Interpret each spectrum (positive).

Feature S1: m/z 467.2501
105.066 101 C3H9N2O2+
107.086 80 C8H11+
122.060 89 C7H8NO+
132.102 55 C6H14NO2+
176.107 60 C11H14NO+
209.092 999 C10H13N2O3+
210.096 62
231.170 406 C11H23N2O3+
237.087 694 C11H13N2O4+
269.150 38
291.133 52 C15H19N2O4+
317.186 81 C18H25N2O3+
336.155 139 C16H22N3O5+
363.191 61 C19H27N2O5+
What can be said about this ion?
Ion C22H35N4O7+, likely [M+H]+ of C22H34N4O7; structure open. RT 3.4 min.

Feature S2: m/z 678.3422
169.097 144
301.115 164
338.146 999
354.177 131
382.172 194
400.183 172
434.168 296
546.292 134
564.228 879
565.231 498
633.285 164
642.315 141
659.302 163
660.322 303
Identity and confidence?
Neutral losses: C2H7N to 633.285. Low-mass fragments fit 169.097 C8H13N2O2+. RT 3.2 min.

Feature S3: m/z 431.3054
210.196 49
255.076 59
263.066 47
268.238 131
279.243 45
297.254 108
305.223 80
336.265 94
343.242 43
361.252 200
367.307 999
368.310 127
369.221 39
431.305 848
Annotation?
Ranked ion formulas (unconfirmed): C21H43N4O3S+, score 0.10. RT 3.7 min.

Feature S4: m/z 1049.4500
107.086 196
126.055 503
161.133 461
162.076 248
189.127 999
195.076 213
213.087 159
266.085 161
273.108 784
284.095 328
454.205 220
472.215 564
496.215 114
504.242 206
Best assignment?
Low-mass fragments fit 162.076 C6H12NO4+, 161.133 C12H17+, 126.055 C6H8NO2+, 107.086 C8H11+. RT 3.4 min.

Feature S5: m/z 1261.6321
169.134 391 C9H17N2O+
197.129 509 C10H17N2O2+
245.113 715
310.213 360 C16H28N3O3+
332.145 388
379.234 279
397.245 999
419.156 324
440.214 297
468.281 223
550.251 396
603.278 260
621.288 586
641.351 934
Identity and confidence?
Ion C60H90N10NaO18+, likely [2M+Na]+ of C30H45N5O9; structure open. This ion alone may not settle the call. RT 3.5 min.

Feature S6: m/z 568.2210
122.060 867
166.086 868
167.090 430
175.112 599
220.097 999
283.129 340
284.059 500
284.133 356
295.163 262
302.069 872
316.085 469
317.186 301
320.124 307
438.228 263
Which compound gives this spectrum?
Low-mass fragments fit 166.086 C9H12NO2+, 122.060 C7H8NO+. RT 3.5 min.

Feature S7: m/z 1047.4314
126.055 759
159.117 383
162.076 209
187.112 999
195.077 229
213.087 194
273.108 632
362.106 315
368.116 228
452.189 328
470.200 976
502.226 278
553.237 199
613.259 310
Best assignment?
Low-mass fragments fit 162.076 C6H12NO4+, 159.117 C12H15+, 126.055 C6H8NO2+. RT 3.2 min.

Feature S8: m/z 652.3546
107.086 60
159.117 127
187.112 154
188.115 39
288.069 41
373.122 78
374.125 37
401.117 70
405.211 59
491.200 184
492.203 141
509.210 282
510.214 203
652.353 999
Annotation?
Low-mass fragments fit 159.117 C12H15+, 107.086 C8H11+. RT 3.6 min.

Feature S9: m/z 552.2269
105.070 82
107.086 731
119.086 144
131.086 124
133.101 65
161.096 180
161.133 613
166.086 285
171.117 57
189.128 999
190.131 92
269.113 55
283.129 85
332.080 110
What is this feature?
Low-mass fragments fit 171.117 C13H15+, 166.086 C9H12NO2+, 161.133 C12H17+, 133.101 C10H13+, 131.086 C10H11+, 119.086 C9H11+, 107.086 C8H11+, 105.070 C8H9+. RT 3.7 min.

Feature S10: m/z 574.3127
107.086 98 C8H11+
159.081 108 C11H11O+
159.117 363 C12H15+
187.112 482 C13H15O+
256.097 93 C15H14NO3+
315.134 115 C17H19N2O4+
347.160 301 C18H23N2O5+
414.207 90 C27H28NO3+
431.233 434 C27H31N2O3+
449.244 510 C27H33N2O4+
463.260 144 C28H35N2O4+
481.270 999 C28H37N2O5+
482.273 169
513.296 112 C29H41N2O6+
Annotation?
[M+H]+ of C30H43N3O8; a weak lead is C=CCNc1c(O)cc2c(O)c1CCCC(OC)C(O)C(C)C=C(C)C(OC(N)=O)C(OC)C=CC=C(C)C(=O)N2 or something close to it. RT 3.7 min.

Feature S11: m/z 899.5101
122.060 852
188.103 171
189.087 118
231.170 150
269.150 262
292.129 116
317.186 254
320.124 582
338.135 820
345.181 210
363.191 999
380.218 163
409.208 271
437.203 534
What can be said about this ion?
Low-mass fragments fit 122.060 C7H8NO+. RT 3.4 min.

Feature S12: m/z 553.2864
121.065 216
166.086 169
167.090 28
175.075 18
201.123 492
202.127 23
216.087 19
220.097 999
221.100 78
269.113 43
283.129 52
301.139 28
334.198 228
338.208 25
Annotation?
Low-mass fragments fit 166.086 C9H12NO2+, 121.065 C8H9O+. Ranked ion formulas (unconfirmed): C26H41N4O9+, score 0.15. RT 3.2 min.

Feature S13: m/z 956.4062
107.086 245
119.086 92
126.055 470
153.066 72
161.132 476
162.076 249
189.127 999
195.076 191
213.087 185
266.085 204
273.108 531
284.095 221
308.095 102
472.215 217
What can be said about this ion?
Low-mass fragments fit 162.076 C6H12NO4+, 161.132 C12H17+, 153.066 C7H9N2O2+, 126.055 C6H8NO2+, 119.086 C9H11+, 107.086 C8H11+. RT 3.4 min.

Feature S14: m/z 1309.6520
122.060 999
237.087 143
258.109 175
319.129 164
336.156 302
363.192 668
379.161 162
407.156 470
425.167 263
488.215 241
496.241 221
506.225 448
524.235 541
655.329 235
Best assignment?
Low-mass fragments fit 122.060 C7H8NO+. RT 3.3 min.

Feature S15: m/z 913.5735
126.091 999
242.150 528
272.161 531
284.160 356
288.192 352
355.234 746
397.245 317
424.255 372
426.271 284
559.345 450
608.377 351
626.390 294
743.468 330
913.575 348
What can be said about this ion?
Low-mass fragments fit 126.091 C7H12NO+. RT 3.2 min.

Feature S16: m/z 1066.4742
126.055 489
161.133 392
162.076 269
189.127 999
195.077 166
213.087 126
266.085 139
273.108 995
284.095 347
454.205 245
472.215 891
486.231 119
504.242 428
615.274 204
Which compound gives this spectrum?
Low-mass fragments fit 162.076 C6H12NO4+, 161.133 C12H17+, 126.055 C6H8NO2+. RT 3.4 min.

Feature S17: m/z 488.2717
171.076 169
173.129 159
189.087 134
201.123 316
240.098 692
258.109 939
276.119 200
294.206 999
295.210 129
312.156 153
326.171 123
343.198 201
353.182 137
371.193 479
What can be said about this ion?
Ranked ion formulas (unconfirmed): C21H38N5O8+, score 0.71. If right, neutral C21H37N5O8, [M+H]+. If C21H38N5O8+: fragment formulas: 371.193 C16H27N4O6+, 353.182 C16H25N4O5+, 343.198 C15H27N4O5+, 326.171 C15H24N3O5+, 312.156 C14H22N3O5+, 294.206 C17H28NO3+, 276.119 C10H18N3O6+, 258.109 C10H16N3O5+, 240.098 C10H14N3O4+, 201.123 C9H17N2O3+, 189.087 C7H13N2O4+, 173.129 C8H17N2O2+, 171.076 C7H11N2O3+. RT 3.6 min.

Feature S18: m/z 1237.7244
213.160 193 C11H21N2O2+
231.170 123 C11H23N2O3+
240.098 187 C10H14N3O4+
258.108 322 C10H16N3O5+
300.192 206 C14H26N3O4+
343.198 156 C15H27N4O5+
371.193 999 C16H27N4O6+
389.203 573
425.239 129
452.250 330
460.277 265
470.261 572
488.272 874
619.366 174
Identity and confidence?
Ion C54H101N12O20+, likely [2M+H]+ of C27H50N6O10; structure open. This ion alone may not settle the call. RT 3.6 min.

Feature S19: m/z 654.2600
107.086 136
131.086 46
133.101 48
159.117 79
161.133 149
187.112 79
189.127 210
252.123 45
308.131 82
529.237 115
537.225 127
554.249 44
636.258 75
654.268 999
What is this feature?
Low-mass fragments fit 161.133 C12H17+, 159.117 C12H15+, 133.101 C10H13+, 131.086 C10H11+, 107.086 C8H11+. RT 3.1 min.

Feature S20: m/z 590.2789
229.118 14 C10H17N2O4+
263.139 36 C14H19N2O3+
378.128 12 C15H21N3NaO7+
402.200 17 C19H29N3NaO5+
431.190 20 C19H28N4NaO6+
433.170 39 C18H26N4NaO7+
459.185 13 C20H28N4NaO7+
477.196 196 C20H30N4NaO8+
478.198 27
516.230 26
546.253 119 C24H37N5NaO8+
547.257 15
572.270 24 C26H39N5NaO8+
590.280 999 precursor
What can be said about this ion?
Ion C26H41N5NaO9+, likely [M+Na]+ of C26H41N5O9; structure open. Class: Carboxylic acids and derivatives. This ion alone may not settle the call. RT 3.3 min.

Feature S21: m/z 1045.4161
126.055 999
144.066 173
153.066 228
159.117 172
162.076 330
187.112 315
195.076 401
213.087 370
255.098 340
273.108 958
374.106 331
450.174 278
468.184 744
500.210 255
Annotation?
Low-mass fragments fit 162.076 C6H12NO4+, 159.117 C12H15+, 153.066 C7H9N2O2+, 144.066 C6H10NO3+, 126.055 C6H8NO2+. RT 3.6 min.

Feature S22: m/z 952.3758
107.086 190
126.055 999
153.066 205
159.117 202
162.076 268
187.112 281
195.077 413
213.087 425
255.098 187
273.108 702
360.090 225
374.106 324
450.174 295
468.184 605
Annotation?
Low-mass fragments fit 162.076 C6H12NO4+, 159.117 C12H15+, 153.066 C7H9N2O2+, 126.055 C6H8NO2+, 107.086 C8H11+. RT 3.7 min.

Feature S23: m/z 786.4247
217.082 224 C8H13N2O5+
229.118 389 C10H17N2O4+
229.155 612 C11H21N2O3+
316.150 400 C13H22N3O6+
342.203 138 C16H28N3O5+
417.198 183
427.182 145
441.198 114
445.193 999
446.197 89
459.209 135 C19H31N4O9+
530.282 129
540.266 102
558.278 150 C24H40N5O10+
What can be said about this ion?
Best ion formula, uncertain: C35H60N7O13+. This ion alone may not settle the call. RT 3.5 min.

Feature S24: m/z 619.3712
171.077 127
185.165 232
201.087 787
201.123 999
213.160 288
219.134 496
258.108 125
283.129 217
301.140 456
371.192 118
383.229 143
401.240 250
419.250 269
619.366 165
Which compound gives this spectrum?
Low-mass fragments fit 171.077 C7H11N2O3+. Ranked ion formulas (unconfirmed): C32H51N4O8+, score 0.16. RT 3.1 min.

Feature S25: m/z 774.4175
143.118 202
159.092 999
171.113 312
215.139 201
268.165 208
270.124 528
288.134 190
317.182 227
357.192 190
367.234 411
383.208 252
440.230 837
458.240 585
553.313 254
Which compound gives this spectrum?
Low-mass fragments fit 171.113 C8H15N2O2+, 159.092 C10H11N2+, 143.118 C7H15N2O+. Commonly read as 159.092 (tryptophan immonium), though other structures fit. RT 3.4 min.

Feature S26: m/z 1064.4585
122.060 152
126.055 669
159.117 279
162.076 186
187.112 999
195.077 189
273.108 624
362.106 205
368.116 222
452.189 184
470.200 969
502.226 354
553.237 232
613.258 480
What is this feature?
Low-mass fragments fit 162.076 C6H12NO4+, 159.117 C12H15+, 126.055 C6H8NO2+, 122.060 C7H8NO+. RT 3.2 min.

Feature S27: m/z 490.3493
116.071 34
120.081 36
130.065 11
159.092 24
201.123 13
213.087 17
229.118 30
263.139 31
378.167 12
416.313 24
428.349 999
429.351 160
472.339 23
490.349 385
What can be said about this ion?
Ranked ion formulas (unconfirmed): C24H48N3O7+, score 0.31. RT 3.1 min.

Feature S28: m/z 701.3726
100.039 32
154.086 46 C8H12NO2+
165.102 57 C9H13N2O+
183.113 45 C9H15N2O2+
184.097 33
201.123 999 C9H17N2O3+
202.127 47
283.129 384 C13H19N2O5+
301.140 795 C13H21N2O6+
302.143 64
401.240 509 C18H33N4O6+
402.243 63
483.245 39
501.256 38
Annotation?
Best ion formula, uncertain: C31H53N6O12+. RT 3.2 min.

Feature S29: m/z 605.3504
187.108 183 C8H15N2O3+
199.144 246 C10H19N2O2+
231.170 177 C11H23N2O3+
240.098 487 C10H14N3O4+
258.108 651 C10H16N3O5+
286.176 184 C13H24N3O4+
312.155 164 C14H22N3O5+
329.182 231 C14H25N4O5+
339.166 161 C15H23N4O5+
357.177 999 C15H25N4O6+
375.188 252 C15H27N4O7+
438.235 166 C19H36NO10+
456.245 196 C20H34N5O7+
474.256 140 C20H36N5O8+
Which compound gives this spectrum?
Best ion formula, uncertain: C26H49N6O10+. This ion alone may not settle the call. RT 3.3 min.

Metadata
Sample origin: Streptomyces sp.
Mass spectrometer: Q Exactive
This injection: method: C18 reversed phase, positive mode DDA, Q Exactive; extract: methanol; medium: ISP-2 agar; time: 14 days; material: culture extract
Dataset: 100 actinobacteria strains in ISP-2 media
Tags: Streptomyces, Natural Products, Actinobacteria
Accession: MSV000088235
